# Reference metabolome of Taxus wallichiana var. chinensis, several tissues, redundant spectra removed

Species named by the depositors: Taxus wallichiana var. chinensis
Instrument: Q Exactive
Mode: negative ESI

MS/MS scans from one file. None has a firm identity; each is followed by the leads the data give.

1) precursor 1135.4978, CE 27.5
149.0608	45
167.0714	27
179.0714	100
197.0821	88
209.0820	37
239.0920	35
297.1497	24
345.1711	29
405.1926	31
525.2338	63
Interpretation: Best ion formula, uncertain: C56H79O24-. (p = 0.58).
Annotated peaks: 149.0608 C9H9O2-; 167.0714 C9H11O3-; 179.0714 C10H11O3-; 197.0821 C10H13O4-; 209.0820 C11H13O4-; 239.0920 C12H15O5-; 297.1497 C19H21O3-; 345.1711 C20H25O5-; 405.1926 C22H29O7-

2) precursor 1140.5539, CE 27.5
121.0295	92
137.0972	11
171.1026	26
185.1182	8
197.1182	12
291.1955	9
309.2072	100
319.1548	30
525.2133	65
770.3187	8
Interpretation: Small ions: 171.1026 C9H15O3-, 137.0972 C9H13O-. Formula: undetermined. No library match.

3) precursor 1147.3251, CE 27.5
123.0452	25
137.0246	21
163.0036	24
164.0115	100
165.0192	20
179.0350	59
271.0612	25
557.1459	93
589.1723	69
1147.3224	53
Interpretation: Small ions: 165.0192 C8H5O4-, 123.0452 C7H7O2-. Formula: undetermined. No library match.

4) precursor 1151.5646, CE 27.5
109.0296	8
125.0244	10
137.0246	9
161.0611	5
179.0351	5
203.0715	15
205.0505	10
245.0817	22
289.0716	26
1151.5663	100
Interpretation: Small ions: 125.0244 C6H5O3-, 109.0296 C6H5O2-. Formula: undetermined. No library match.

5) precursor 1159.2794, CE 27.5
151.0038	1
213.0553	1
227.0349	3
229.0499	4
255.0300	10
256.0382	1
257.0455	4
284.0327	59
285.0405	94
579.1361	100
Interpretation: Best ion formula, uncertain: C52H55O30-. (p = 0.52).
Annotated peaks: 257.0455 C14H9O5-; 284.0327 C15H8O6-•; 285.0405 C15H9O6-

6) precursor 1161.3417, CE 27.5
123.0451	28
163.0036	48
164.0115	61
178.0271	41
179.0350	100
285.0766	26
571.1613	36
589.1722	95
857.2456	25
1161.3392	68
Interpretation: Small ions: 123.0451 C7H7O2-. Formula: undetermined. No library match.

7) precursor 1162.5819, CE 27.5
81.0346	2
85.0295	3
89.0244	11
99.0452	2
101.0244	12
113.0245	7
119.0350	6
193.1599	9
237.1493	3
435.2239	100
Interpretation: Small ions: 119.0350 C4H7O4-, 113.0245 C5H5O3-, 101.0244 C4H5O3-, 89.0244 C3H5O3-. Formula: undetermined. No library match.

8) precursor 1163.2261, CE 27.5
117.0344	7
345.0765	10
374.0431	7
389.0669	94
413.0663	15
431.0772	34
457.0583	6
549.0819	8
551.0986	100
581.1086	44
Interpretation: Best ion formula, uncertain: C64H43O22-. Some main peaks are unassigned, so the spectrum may be mixed.

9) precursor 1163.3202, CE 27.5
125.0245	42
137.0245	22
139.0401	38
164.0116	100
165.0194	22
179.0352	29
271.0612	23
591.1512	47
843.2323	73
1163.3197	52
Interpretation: Small ions: 139.0401 C7H7O3-, 125.0245 C6H5O3-. Formula: undetermined. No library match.

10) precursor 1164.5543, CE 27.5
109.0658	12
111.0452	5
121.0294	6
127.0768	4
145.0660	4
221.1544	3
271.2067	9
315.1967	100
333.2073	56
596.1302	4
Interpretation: Small ions: 121.0294 C7H5O2-, 111.0452 C6H7O2-, 109.0658 C7H9O-. Formula: undetermined. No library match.

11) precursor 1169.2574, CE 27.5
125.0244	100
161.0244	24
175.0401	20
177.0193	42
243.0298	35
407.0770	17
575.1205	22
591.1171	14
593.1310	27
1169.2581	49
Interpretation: Small ions: 125.0244 C6H5O3-. Formula: undetermined. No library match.

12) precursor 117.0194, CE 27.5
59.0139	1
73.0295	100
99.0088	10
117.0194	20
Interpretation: [M-H]- of C4H6O4, probably Succinic acid, O=C(O)CCC(=O)O. (p = 0.78).
Annotated peaks: 73.0295 C3H5O2- loss of CO2; 99.0088 C4H3O3- loss of H2O; 117.0194 precursor
Possible structures for C4H6O4 [M-H]- (probability): Succinic acid, O=C(O)CCC(=O)O, p=78%; not listed, p=22%

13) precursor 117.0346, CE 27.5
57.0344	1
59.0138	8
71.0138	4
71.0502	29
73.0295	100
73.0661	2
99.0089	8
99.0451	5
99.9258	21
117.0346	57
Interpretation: Best ion formula, uncertain: C8H5O-.

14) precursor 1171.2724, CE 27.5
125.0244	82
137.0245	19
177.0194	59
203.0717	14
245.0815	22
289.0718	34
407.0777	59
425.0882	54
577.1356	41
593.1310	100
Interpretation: Small ions: 125.0244 C6H5O3-. Formula: undetermined. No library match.

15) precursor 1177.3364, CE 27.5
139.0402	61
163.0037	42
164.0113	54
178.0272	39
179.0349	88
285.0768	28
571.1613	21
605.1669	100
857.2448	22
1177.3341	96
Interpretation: Small ions: 139.0402 C7H7O3-. Formula: undetermined. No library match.

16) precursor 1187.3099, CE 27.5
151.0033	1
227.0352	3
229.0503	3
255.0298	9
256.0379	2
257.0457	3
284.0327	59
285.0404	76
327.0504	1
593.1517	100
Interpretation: Ion formula C54H59O30-; adduct and structure open. (p = 1.00).
Annotated peaks: 284.0327 C15H8O6-•; 285.0404 C15H9O6-

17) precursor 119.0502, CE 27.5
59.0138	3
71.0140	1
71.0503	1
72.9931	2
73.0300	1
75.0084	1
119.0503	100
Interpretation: C8H7O-; most likely C8H8O as [M-H]-. No structure assigned.

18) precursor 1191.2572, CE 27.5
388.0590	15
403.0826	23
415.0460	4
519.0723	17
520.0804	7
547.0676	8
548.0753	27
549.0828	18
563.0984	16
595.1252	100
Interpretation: Best ion formula, uncertain: C66H47O22-. Some main peaks are unassigned, so the spectrum may be mixed.

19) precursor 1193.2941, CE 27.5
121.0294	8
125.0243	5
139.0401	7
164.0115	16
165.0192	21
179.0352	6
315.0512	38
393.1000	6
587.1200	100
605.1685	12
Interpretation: Small ions: 165.0192 C8H5O4-, 139.0401 C7H7O3-, 125.0243 C6H5O3-. Formula: undetermined. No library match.

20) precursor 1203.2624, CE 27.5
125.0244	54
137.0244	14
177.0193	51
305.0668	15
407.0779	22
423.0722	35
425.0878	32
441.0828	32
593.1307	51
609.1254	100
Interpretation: Small ions: 125.0244 C6H5O3-. Formula: undetermined. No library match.

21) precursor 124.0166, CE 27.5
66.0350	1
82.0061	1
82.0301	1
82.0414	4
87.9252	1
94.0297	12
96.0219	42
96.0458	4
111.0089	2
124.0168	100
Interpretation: Precursor loses CO to 96.0219. Formula: undetermined. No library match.

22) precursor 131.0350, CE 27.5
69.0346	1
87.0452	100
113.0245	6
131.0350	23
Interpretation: [M-H]- of C5H8O4; best candidate, uncertain: Glutaric acid, O=C(O)CCCC(=O)O. (p = 0.65).
Annotated peaks: 87.0452 C4H7O2- loss of CO2; 113.0245 C5H5O3- loss of H2O; 131.0350 precursor
Possible structures for C5H8O4 [M-H]- (probability): Glutaric acid, O=C(O)CCCC(=O)O, p=65%; Methylsuccinic acid, CC(CC(=O)O)C(=O)O, p=4%; 2-hydroxy-2-methyl-3-oxobutanoic acid, CC(=O)C(C)(O)C(=O)O, p=3%; not listed, p=28%

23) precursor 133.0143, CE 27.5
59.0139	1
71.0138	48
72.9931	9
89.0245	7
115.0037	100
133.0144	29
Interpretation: [M-H]- of C4H6O5, probably Malic acid, O=C(O)CC(O)C(=O)O. (p = 0.83).
Annotated peaks: 71.0138 C3H3O2- loss of CH2O3; 72.9931 C2HO3- loss of C2H4O2; 89.0245 C3H5O3- loss of CO2; 115.0037 C4H3O4- loss of H2O; 133.0144 precursor
Possible structures for C4H6O5 [M-H]- (probability): Malic acid, O=C(O)CC(O)C(=O)O, p=83%; 2,3-dihydroxy-4-oxobutanoic acid, O=CC(O)C(O)C(=O)O, p=3%; not listed, p=14%

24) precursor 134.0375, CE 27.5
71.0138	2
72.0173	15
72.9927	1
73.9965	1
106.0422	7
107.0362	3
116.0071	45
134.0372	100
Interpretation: Precursor loses CO to 106.0422. Formula: undetermined. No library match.

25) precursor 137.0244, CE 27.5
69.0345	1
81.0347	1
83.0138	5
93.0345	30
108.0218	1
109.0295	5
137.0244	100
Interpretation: [M-H]- of C7H6O3; best candidate, uncertain: Salicylic acid, O=C(O)c1ccccc1O. (p = 0.50).
Annotated peaks: 83.0138 C4H3O2- loss of C3H2O; 93.0345 C6H5O- loss of CO2; 109.0295 C6H5O2- loss of CO; 137.0244 precursor
Possible structures for C7H6O3 [M-H]- (probability): Salicylic acid, O=C(O)c1ccccc1O, p=50%; 4-Hydroxybenzoic acid, O=C(O)c1ccc(O)cc1, p=14%; O=C(O)C1=CC(=CO)C=C1, p=7%; 3-hydroxybenzoic acid, O=C(O)c1cccc(O)c1, p=6%; not listed, p=23%

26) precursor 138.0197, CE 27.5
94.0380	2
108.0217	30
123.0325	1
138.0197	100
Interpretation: C6H4NO3-; most likely C6H5NO3 as [M-H]-. No structure assigned.

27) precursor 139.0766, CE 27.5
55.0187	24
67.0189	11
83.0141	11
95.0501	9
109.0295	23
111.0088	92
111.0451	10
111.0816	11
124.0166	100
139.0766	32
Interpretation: Best ion formula, uncertain: C8H11O2-.

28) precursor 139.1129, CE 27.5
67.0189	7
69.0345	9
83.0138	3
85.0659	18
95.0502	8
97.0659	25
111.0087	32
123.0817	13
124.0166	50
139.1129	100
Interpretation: C9H15O-; most likely C9H16O as [M-H]-. No structure assigned.

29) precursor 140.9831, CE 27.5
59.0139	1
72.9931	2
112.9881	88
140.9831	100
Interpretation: C5HO5-; most likely C5H2O5 as [M-H]-. No structure assigned. (p = 0.89).
Annotated peaks: 112.9881 C4HO4- loss of CO; 140.9831 precursor
Possible structures for C5H2O5 [M-H]- (probability): Croconic acid, O=c1c(O)c(O)c(=O)c1=O, p=28%; 1,4-dihydroxybicyclo[2.1.0]pentane-2,3,5-trione, O=C1C(=O)C2(O)C(=O)C12O, p=9%; not listed, p=63%

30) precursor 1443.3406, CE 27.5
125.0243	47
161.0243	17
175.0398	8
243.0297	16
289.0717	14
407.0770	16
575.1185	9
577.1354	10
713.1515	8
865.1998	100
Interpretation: Small ions: 125.0243 C6H5O3-. Formula: undetermined. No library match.

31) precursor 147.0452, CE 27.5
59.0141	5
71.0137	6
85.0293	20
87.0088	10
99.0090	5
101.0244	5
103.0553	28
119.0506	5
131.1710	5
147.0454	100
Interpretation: Ion formula C9H7O2-; adduct and structure open.

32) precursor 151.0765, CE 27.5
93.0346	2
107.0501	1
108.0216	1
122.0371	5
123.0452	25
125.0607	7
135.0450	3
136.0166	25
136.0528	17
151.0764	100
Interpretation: Ion formula C9H11O2-; adduct and structure open. (p = 1.00).
Annotated peaks: 93.0346 C6H5O- loss of C3H6O; 107.0501 C7H7O- loss of C2H4O; 122.0371 C7H6O2-•; 123.0452 C7H7O2- loss of C2H4; 125.0607 C7H9O2- loss of C2H2; 135.0450 C8H7O2- loss of CH4; 136.0528 C8H8O2-•; 151.0764 precursor

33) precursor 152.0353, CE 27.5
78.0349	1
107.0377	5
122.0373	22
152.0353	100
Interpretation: C7H6NO3-; most likely C7H7NO3 as [M-H]-. No structure assigned.

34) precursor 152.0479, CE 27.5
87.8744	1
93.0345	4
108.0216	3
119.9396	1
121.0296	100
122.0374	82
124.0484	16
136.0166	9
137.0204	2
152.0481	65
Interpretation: Precursor loses CH2O to 122.0374. Formula candidates: C4H11NO3P- (71% of fragment height). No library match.
